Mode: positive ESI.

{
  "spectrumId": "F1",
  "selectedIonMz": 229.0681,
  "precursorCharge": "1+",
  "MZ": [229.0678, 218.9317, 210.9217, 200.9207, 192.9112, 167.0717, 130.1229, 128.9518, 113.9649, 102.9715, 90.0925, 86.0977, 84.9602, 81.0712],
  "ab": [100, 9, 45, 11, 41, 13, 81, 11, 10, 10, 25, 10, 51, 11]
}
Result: No formula scored well. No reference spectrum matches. tR 0.6 min.

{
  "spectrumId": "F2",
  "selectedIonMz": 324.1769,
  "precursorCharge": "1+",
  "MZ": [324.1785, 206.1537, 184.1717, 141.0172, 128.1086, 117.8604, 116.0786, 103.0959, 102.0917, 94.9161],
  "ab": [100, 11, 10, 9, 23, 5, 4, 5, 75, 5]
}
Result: Tentatively CC1(C)CC(OC(=O)CCC(=O)O)CC(C)(C)N1CCO (C15H27NO5, [M+Na]+). tR 0.8 min.
Structure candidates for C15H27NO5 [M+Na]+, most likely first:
- 51% CC1(C)CC(OC(=O)CCC(=O)O)CC(C)(C)N1CCO
- 49% something else
Assigned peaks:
- m/z 102.0917 C5H12NO+
- m/z 141.0172 C4H6NaO4+
- m/z 206.1537 C13H20NO+
- m/z 324.1785 precursor

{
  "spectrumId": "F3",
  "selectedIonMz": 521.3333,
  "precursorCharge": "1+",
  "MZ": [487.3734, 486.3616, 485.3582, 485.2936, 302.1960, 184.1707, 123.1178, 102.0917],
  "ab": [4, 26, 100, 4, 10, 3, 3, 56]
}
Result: Mass differences fit HCl to 485.3582. Small ions: 102.0917 C5H12NO+. No formula scored well. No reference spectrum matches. tR 1.5 min.

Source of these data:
Source: Homo sapiens
Acquired on: Q Exactive
Preparation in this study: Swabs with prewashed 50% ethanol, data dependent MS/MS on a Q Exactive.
Material: skin or object surface swab
Extract: 50% ethanol swab
Dataset: MS Group 4 Person 4.1 through 4.4
